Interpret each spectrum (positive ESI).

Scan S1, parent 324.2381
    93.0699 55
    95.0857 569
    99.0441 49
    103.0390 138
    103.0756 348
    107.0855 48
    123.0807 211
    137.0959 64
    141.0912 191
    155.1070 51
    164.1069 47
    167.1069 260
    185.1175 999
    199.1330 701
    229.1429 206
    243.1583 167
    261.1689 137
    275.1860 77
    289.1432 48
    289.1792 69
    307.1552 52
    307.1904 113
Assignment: Ion C15H34NO6+, likely [M+NH4]+ of C15H30O6; structure open. Retention 508 s.
Fragment ions: 93.0699: C7H9+; 95.0857: C7H11+; 99.0441: C5H7O2+; 103.0390: C4H7O3+; 103.0756: C5H11O2+; 107.0855: C8H11+; 123.0807: C8H11O+; 137.0959: C9H13O+ (loss of C6H21NO5); 141.0912: C8H13O2+ (loss of C7H21NO4); 155.1070: C9H15O2+ (loss of C6H19NO4); 164.1069: C10H14NO+ (loss of C5H20O5); 167.1069: C10H15O2+ (loss of C5H19NO4); 229.1429: C12H21O4+ (loss of C3H13NO2); 261.1689: C13H25O5+ (loss of C2H9NO); 275.1860: C14H27O5+ (loss of CH7NO)

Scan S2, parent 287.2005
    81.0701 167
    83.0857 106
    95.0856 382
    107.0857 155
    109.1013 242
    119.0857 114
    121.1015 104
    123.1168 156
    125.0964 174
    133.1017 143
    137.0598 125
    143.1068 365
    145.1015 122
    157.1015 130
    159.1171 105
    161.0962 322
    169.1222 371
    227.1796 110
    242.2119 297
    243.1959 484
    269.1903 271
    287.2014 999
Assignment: Ion formula C19H27O2+; adduct and structure open. Retention 513 s.
Fragment ions: 81.0701: C6H9+; 83.0857: C6H11+; 95.0856: C7H11+ (loss of C12H16O2); 107.0857: C8H11+ (loss of C11H16O2); 109.1013: C8H13+ (loss of C11H14O2); 119.0857: C9H11+ (loss of C10H16O2); 121.1015: C9H13+ (loss of C10H14O2); 123.1168: C9H15+ (loss of C10H12O2); 125.0964: C8H13O+ (loss of C11H14O); 133.1017: C10H13+ (loss of C9H14O2); 137.0598: C8H9O2+ (loss of C11H18); 143.1068: C8H15O2+ (loss of C11H12); 145.1015: C11H13+ (loss of C8H14O2); 157.1015: C12H13+ (loss of C7H14O2); 159.1171: C12H15+ (loss of C7H12O2); 161.0962: C11H13O+ (loss of C8H14O); 169.1222: C10H17O2+ (loss of C9H10); 227.1796: C17H23+ (loss of C2H4O2); 269.1903: C19H25O+ (loss of H2O); 287.2014: C19H27O2+ (precursor)

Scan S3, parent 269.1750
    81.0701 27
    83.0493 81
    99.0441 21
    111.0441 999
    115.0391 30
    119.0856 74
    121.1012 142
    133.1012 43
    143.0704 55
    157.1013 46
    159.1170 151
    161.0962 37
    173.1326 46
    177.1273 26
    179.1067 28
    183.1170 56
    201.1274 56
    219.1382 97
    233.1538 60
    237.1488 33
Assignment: Ion C15H25O4+, likely [M+H]+ of C15H24O4; structure open. Retention 526 s.
Fragment ions: 83.0493: C5H7O+ (loss of C10H18O3); 111.0441: C6H7O2+ (loss of C9H18O2); 119.0856: C9H11+ (loss of C6H14O4); 121.1012: C9H13+ (loss of C6H12O4); 133.1012: C10H13+ (loss of C5H12O4); 143.0704: C7H11O3+ (loss of C8H14O); 157.1013: C12H13+ (loss of C3H12O4); 159.1170: C12H15+ (loss of C3H10O4); 173.1326: C13H17+ (loss of C2H8O4); 183.1170: C14H15+ (loss of CH10O4); 201.1274: C14H17O+ (loss of CH8O3); 219.1382: C14H19O2+ (loss of CH6O2); 233.1538: C15H21O2+ (loss of 2 H2O)

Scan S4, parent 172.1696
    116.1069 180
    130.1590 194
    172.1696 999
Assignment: Ion C10H22NO+, likely [M+H]+ of C10H21NO; structure open. Retention 509 s.
Chance of each structure for C10H21NO [M+H]+: N,N-Dibutylacetamide, CCCCN(CCCC)C(C)=O, p=0.39; none of these, p=0.61
Fragment ions: 116.1069: C6H14NO+ (loss of C4H8); 130.1590: C8H20N+ (loss of C2H2O); 172.1696: C10H22NO+ (precursor)

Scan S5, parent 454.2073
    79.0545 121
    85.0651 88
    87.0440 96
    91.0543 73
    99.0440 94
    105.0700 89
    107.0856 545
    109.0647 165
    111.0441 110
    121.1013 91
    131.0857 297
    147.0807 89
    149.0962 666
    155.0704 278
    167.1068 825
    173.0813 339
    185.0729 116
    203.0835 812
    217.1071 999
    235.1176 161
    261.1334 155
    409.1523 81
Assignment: Best ion formula, uncertain: C22H32NO9+. The call may need more than this one scan. Retention 512 s.
Fragment ions: 79.0545: C6H7+; 85.0651: C5H9O+; 87.0440: C4H7O2+; 91.0543: C7H7+; 99.0440: C5H7O2+; 105.0700: C8H9+; 107.0856: C8H11+; 109.0647: C7H9O+; 111.0441: C6H7O2+; 121.1013: C9H13+; 131.0857: C10H11+; 147.0807: C10H11O+; 149.0962: C10H13O+; 155.0704: C8H11O3+; 167.1068: C10H15O2+; 173.0813: C8H13O4+; 217.1071: C10H17O5+; 235.1176: C10H19O6+; 261.1334: C12H21O6+ (loss of C10H11NO3)

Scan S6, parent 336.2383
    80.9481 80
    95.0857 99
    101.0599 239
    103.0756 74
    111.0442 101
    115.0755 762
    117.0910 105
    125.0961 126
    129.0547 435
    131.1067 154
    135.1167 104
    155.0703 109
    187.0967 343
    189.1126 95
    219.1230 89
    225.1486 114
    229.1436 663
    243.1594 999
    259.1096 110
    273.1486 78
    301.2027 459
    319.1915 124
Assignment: Ion C16H34NO6+, likely [M+NH4]+ of C16H30O6; structure open. Retention 525 s.
Fragment ions: 95.0857: C7H11+; 101.0599: C5H9O2+; 103.0756: C5H11O2+; 111.0442: C6H7O2+; 115.0755: C6H11O2+; 117.0910: C6H13O2+; 125.0961: C8H13O+; 129.0547: C6H9O3+; 131.1067: C7H15O2+; 135.1167: C10H15+; 155.0703: C8H11O3+ (loss of C8H23NO3); 189.1126: C9H17O4+ (loss of C7H17NO2); 219.1230: C10H19O5+ (loss of C6H15NO); 225.1486: C13H21O3+ (loss of C3H13NO3); 243.1594: C13H23O4+ (loss of C3H11NO2)

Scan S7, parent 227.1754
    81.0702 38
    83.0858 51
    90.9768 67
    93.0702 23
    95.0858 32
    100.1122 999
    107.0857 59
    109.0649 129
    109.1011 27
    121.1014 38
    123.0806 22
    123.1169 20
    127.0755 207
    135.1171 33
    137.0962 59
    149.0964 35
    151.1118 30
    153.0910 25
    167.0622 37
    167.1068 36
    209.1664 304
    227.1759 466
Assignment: [M+H]+ of C12H22N2O2; best candidate, uncertain: 1,8-diazacyclotetradecane-2,7-dione, O=C1CCCCC(=O)NCCCCCCN1. Retention 508 s.
Chance of each structure for C12H22N2O2 [M+H]+: 1,8-diazacyclotetradecane-2,7-dione, O=C1CCCCC(=O)NCCCCCCN1, p=0.60; none of these, p=0.40
Fragment ions: 83.0858: C6H11+ (loss of C6H12N2O2); 100.1122: C6H14N+ (loss of C6H9NO2); 107.0857: C8H11+ (loss of C4H12N2O2); 109.0649: C7H9O+ (loss of C5H14N2O); 127.0755: C7H11O2+ (loss of C5H12N2); 137.0962: C9H13O+ (loss of C3H10N2O); 227.1759: C12H23N2O2+ (precursor)

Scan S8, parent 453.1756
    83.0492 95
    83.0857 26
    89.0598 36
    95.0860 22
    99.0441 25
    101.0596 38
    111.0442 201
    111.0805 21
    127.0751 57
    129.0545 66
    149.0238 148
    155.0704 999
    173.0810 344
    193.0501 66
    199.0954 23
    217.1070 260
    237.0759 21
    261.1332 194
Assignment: Ion C22H29O10+, likely [M+H]+ of C22H28O10; structure open. Likely class: Carboxylic acids and derivatives. Retention 501 s.
Chance of each structure for C22H28O10 [M+H]+: O=C1CCCCC(=O)OCCOCCOC(=O)c2ccccc2C(=O)OCCOCCO1, p=0.46; O=C1CCCCC(=O)OCCOCCOC(=O)c2cccc(c2)C(=O)OCCOCCO1, p=0.13; none of these, p=0.41
Fragment ions: 83.0492: C5H7O+; 111.0442: C6H7O2+; 127.0751: C7H11O2+; 129.0545: C6H9O3+; 149.0238: C8H5O3+; 155.0704: C8H11O3+; 173.0810: C8H13O4+; 193.0501: C10H9O4+; 217.1070: C10H17O5+; 261.1332: C12H21O6+ (loss of C10H8O4)

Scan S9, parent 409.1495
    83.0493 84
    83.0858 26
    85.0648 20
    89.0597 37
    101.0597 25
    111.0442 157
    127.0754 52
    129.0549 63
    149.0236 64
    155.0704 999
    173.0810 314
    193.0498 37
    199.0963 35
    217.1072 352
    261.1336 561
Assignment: Ion C20H25O9+, likely [M+H]+ of C20H24O9; structure open. Retention 509 s.
Chance of each structure for C20H24O9 [M+H]+: O=C1CCCCC(=O)OCCOC(=O)c2ccccc2C(=O)OCCOCCO1, p=0.47; O=C1CCCCC(=O)OCCOC(=O)c2cccc(c2)C(=O)OCCOCCO1, p=0.05; none of these, p=0.48
Fragment ions: 83.0493: C5H7O+; 111.0442: C6H7O2+; 127.0754: C7H11O2+; 129.0549: C6H9O3+; 149.0236: C8H5O3+; 155.0704: C8H11O3+; 173.0810: C8H13O4+; 217.1072: C10H17O5+ (loss of C10H8O4); 261.1336: C12H21O6+ (loss of C8H4O3)

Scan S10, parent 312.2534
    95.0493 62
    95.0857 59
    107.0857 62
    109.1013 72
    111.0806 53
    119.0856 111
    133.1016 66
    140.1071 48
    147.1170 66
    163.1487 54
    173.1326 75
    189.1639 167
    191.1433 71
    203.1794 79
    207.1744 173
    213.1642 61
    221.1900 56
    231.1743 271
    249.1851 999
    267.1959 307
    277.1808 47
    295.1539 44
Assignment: Ion C18H34NO3+, likely [M+NH4]+ of C18H30O3; structure open. Retention 497 s.
Fragment ions: 95.0493: C6H7O+; 95.0857: C7H11+; 107.0857: C8H11+; 109.1013: C8H13+; 111.0806: C7H11O+; 119.0856: C9H11+ (loss of C9H23NO3); 133.1016: C10H13+ (loss of C8H21NO3); 147.1170: C11H15+ (loss of C7H19NO3); 163.1487: C12H19+ (loss of C6H15NO3); 203.1794: C15H23+ (loss of C3H11NO3); 207.1744: C14H23O+ (loss of C4H11NO2); 213.1642: C16H21+ (loss of C2H13NO3); 221.1900: C15H25O+ (loss of C3H9NO2); 231.1743: C16H23O+ (loss of C2H11NO2); 249.1851: C16H25O2+ (loss of C2H9NO); 267.1959: C16H27O3+ (loss of C2H7N)

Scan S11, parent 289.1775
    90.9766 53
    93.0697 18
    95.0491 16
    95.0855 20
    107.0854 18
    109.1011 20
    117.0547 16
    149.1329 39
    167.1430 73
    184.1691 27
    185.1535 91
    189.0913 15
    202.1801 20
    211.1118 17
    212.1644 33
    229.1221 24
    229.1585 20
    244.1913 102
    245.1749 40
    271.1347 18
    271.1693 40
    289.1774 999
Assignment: Ion C16H26NaO3+, likely [M+Na]+ of C16H26O3; structure open. This ion alone may not settle the call. Retention 498 s.
Fragment ions: 93.0697: C7H9+ (loss of C9H17NaO3); 95.0491: C6H7O+ (loss of C10H19NaO2); 95.0855: C7H11+ (loss of C9H15NaO3); 107.0854: C8H11+ (loss of C8H15NaO3); 109.1011: C8H13+ (loss of C8H13NaO3); 117.0547: C5H9O3+ (loss of C11H17Na); 149.1329: C11H17+ (loss of C5H9NaO3); 167.1430: C11H19O+ (loss of C5H7NaO2); 185.1535: C11H21O2+ (loss of C5H5NaO); 229.1585: C16H21O+ (loss of H5NaO2); 289.1774: C16H26NaO3+ (precursor)

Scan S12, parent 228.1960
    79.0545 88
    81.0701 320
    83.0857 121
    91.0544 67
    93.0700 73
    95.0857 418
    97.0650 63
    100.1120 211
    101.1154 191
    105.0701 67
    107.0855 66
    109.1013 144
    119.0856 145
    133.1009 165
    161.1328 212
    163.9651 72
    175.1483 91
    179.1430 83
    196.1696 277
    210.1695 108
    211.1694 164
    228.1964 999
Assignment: Ion C13H26NO2+, likely [M+H]+ of C13H25NO2; structure open. Retention 520 s.
Fragment ions: 79.0545: C6H7+ (loss of C7H19NO2); 81.0701: C6H9+ (loss of C7H17NO2); 83.0857: C6H11+ (loss of C7H15NO2); 91.0544: C7H7+ (loss of C6H19NO2); 93.0700: C7H9+ (loss of C6H17NO2); 95.0857: C7H11+ (loss of C6H15NO2); 97.0650: C6H9O+ (loss of C7H17NO); 100.1120: C6H14N+ (loss of C7H12O2); 105.0701: C8H9+ (loss of C5H17NO2); 107.0855: C8H11+ (loss of C5H15NO2); 109.1013: C8H13+ (loss of C5H13NO2); 119.0856: C9H11+ (loss of C4H15NO2); 133.1009: C10H13+ (loss of C3H13NO2); 161.1328: C12H17+ (loss of CH9NO2); 175.1483: C13H19+ (loss of 2 H2O + NH3); 179.1430: C12H19O+ (loss of CH7NO); 196.1696: C12H22NO+ (loss of CH4O); 211.1694: C13H23O2+ (loss of NH3); 228.1964: C13H26NO2+ (precursor)

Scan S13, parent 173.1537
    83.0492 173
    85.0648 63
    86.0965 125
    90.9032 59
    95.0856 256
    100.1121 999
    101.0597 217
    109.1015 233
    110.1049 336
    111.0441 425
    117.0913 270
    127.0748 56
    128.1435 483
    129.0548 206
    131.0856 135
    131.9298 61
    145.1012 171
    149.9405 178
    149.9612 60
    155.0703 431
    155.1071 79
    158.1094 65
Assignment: Neutral losses: C4H8 to 117.0913. Small ions: 128.1435 C8H18N+, 117.0913 C6H13O2+, 101.0597 C5H9O2+, 100.1121 C6H14N+, 85.0648 C5H9O+. No formula scored well. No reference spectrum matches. Retention 493 s.

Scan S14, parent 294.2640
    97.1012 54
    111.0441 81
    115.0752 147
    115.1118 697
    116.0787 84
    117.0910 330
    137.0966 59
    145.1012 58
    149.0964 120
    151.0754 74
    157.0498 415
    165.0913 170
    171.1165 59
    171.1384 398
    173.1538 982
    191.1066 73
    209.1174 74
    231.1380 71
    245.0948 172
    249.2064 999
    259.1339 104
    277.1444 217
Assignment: Ion C15H36NO4+, likely [M+NH4]+ of C15H32O4; structure open. Retention 492 s.

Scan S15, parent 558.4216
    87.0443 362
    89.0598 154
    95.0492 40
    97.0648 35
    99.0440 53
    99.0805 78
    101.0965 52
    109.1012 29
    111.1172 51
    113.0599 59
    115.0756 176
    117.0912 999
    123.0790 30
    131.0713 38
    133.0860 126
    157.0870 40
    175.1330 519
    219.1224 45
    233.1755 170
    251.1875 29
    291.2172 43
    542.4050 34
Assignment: [M+NH4]+ of C27H56O10; best candidate, uncertain: PPG (9), CC(O)COC(C)COC(C)COC(C)COC(C)COC(C)COC(C)COC(C)COC(C)CO. Likely class: Organooxygen compounds. Retention 516 s.
Chance of each structure for C27H56O10 [M+NH4]+: PPG (9), CC(O)COC(C)COC(C)COC(C)COC(C)COC(C)COC(C)COC(C)COC(C)CO, p=0.64; none of these, p=0.36
Fragment ions: 87.0443: C4H7O2+; 89.0598: C4H9O2+; 99.0440: C5H7O2+; 99.0805: C6H11O+; 101.0965: C6H13O+; 111.1172: C8H15+; 113.0599: C6H9O2+; 115.0756: C6H11O2+; 117.0912: C6H13O2+; 133.0860: C6H13O3+; 175.1330: C9H19O3+; 219.1224: C10H19O5+; 233.1755: C12H25O4+; 291.2172: C15H31O5+

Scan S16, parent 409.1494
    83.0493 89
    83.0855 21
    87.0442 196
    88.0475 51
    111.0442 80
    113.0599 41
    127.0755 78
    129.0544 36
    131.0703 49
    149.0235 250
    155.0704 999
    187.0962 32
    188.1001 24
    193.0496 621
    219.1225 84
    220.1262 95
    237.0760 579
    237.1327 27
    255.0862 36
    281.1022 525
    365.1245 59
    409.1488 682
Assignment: [M+H]+ of C20H24O9; a weak lead is O=C1CCCCC(=O)OCCOC(=O)c2ccccc2C(=O)OCCOCCO1 or something close to it. Likely class: Carboxylic acids and derivatives. Retention 530 s.
Chance of each structure for C20H24O9 [M+H]+: O=C1CCCCC(=O)OCCOC(=O)c2ccccc2C(=O)OCCOCCO1, p=0.13; O=C1CCCCC(=O)OCCOC(=O)c2cccc(c2)C(=O)OCCOCCO1, p=0.11; none of these, p=0.76
Fragment ions: 83.0493: C5H7O+; 87.0442: C4H7O2+; 111.0442: C6H7O2+; 113.0599: C6H9O2+; 127.0755: C7H11O2+; 131.0703: C6H11O3+; 149.0235: C8H5O3+; 155.0704: C8H11O3+; 193.0496: C10H9O4+; 219.1225: C10H19O5+ (loss of C10H6O4); 237.0760: C12H13O5+ (loss of C8H12O4); 281.1022: C14H17O6+ (loss of C6H8O3); 409.1488: C20H25O9+ (precursor)

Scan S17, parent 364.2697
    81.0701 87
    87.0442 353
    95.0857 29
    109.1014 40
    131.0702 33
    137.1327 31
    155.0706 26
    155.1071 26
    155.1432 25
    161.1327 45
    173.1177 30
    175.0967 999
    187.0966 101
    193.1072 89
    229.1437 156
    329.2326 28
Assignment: Ion C18H38NO6+, likely [M+NH4]+ of C18H34O6; structure open. Retention 525 s.
Fragment ions: 81.0701: C6H9+; 87.0442: C4H7O2+; 109.1014: C8H13+; 161.1327: C12H17+; 175.0967: C8H15O4+ (loss of C10H23NO2); 187.0966: C9H15O4+ (loss of C9H23NO2); 193.1072: C8H17O5+ (loss of C10H21NO)

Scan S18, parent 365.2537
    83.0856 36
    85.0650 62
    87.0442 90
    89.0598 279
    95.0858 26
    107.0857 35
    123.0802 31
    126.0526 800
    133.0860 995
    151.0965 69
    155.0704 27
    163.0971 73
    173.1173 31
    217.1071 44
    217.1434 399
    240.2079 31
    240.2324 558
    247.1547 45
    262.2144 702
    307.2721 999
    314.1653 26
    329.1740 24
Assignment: Ion C18H37O7+, likely [M+H]+ of C18H36O7; structure open. Retention 515 s.
Fragment ions: 85.0650: C5H9O+; 87.0442: C4H7O2+; 89.0598: C4H9O2+; 133.0860: C6H13O3+; 151.0965: C6H15O4+; 163.0971: C7H15O4+; 217.1434: C11H21O4+ (loss of C7H16O3); 247.1547: C12H23O5+ (loss of C6H14O2)

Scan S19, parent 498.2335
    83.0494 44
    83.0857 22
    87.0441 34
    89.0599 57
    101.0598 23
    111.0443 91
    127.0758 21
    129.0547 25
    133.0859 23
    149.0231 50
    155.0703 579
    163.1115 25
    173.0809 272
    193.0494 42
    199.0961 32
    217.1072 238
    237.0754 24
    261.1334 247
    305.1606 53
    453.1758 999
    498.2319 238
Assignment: Best ion formula, uncertain: C24H36NO10+. A better scan would help confirm this. Retention 500 s.
Fragment ions: 83.0494: C5H7O+; 89.0599: C4H9O2+; 111.0443: C6H7O2+; 149.0231: C8H5O3+; 155.0703: C8H11O3+; 173.0809: C8H13O4+; 193.0494: C10H9O4+; 217.1072: C10H17O5+; 261.1334: C12H21O6+; 305.1606: C14H25O7+ (loss of C10H11NO3); 453.1758: C22H29O10+ (loss of C2H7N); 498.2319: C24H36NO10+ (precursor)

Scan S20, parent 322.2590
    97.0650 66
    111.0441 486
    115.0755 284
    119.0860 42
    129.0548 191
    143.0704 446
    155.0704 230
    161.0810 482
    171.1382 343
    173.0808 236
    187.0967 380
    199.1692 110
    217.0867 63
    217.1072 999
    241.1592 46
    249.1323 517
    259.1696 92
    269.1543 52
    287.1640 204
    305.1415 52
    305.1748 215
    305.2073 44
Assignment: Ion C16H36NO5+, likely [M+NH4]+ of C16H32O5; structure open. A better scan would help confirm this. Retention 528 s.
Chance of each structure for C16H32O5 [M+NH4]+: 2-[2-(2-ethoxyethoxy)ethoxy]ethyl octanoate, CCCCCCCC(=O)OCCOCCOCCOCC, p=0.22; none of these, p=0.78
Fragment ions: 97.0650: C6H9O+; 111.0441: C6H7O2+; 115.0755: C6H11O2+; 119.0860: C9H11+; 129.0548: C6H9O3+ (loss of C10H27NO2); 143.0704: C7H11O3+ (loss of C9H25NO2); 155.0704: C8H11O3+ (loss of C8H25NO2); 161.0810: C7H13O4+ (loss of C9H23NO); 171.1382: C10H19O2+ (loss of C6H17NO3); 173.0808: C8H13O4+ (loss of C8H23NO)

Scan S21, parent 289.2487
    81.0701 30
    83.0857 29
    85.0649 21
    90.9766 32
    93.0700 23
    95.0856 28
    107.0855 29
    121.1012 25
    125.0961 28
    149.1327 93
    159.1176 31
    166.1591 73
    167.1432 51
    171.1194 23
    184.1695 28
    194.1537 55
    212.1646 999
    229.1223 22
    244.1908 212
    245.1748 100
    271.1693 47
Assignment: Best ion formula, uncertain: C15H33N2O3+. Retention 505 s.
Fragment ions: 149.1327: C11H17+ (loss of C4H16N2O3); 194.1537: C12H20NO+ (loss of C3H13NO2); 212.1646: C12H22NO2+ (loss of C3H11NO); 244.1908: C13H26NO3+ (loss of C2H7N)

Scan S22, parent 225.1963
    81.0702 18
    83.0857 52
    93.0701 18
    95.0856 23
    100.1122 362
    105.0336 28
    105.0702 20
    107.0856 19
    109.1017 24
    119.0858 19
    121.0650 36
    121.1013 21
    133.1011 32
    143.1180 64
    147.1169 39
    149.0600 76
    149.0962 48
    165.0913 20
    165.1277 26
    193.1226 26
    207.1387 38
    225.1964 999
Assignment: [M+H]+ of C13H24N2O; best candidate, uncertain: Dicyclohexylurea, O=C(NC1CCCCC1)NC1CCCCC1. Retention 517 s.
Chance of each structure for C13H24N2O [M+H]+: Dicyclohexylurea, O=C(NC1CCCCC1)NC1CCCCC1, p=0.69; none of these, p=0.31
Fragment ions: 81.0702: C6H9+ (loss of C7H16N2O); 83.0857: C6H11+ (loss of C7H14N2O); 93.0701: C7H9+ (loss of C6H16N2O); 95.0856: C7H11+ (loss of C6H14N2O); 100.1122: C6H14N+ (loss of C7H11NO); 105.0336: C7H5O+ (loss of C6H20N2); 105.0702: C8H9+ (loss of C5H16N2O); 107.0856: C8H11+ (loss of C5H14N2O); 109.1017: C8H13+ (loss of C5H12N2O); 119.0858: C9H11+ (loss of C4H14N2O); 121.0650: C8H9O+ (loss of C5H16N2); 121.1013: C9H13+ (loss of C4H12N2O); 133.1011: C10H13+ (loss of C3H12N2O); 143.1180: C7H15N2O+ (loss of C6H10); 147.1169: C11H15+ (loss of C2H10N2O); 165.1277: C11H17O+ (loss of C2H8N2); 225.1964: C13H25N2O+ (precursor)

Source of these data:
Source given for the study: environmental samples
Instrument: Q Exactive
This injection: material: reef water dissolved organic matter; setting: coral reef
Dataset: Moorea2021 Diel PearlJam Recharge
Keywords: Coral reefs, DOM
MassIVE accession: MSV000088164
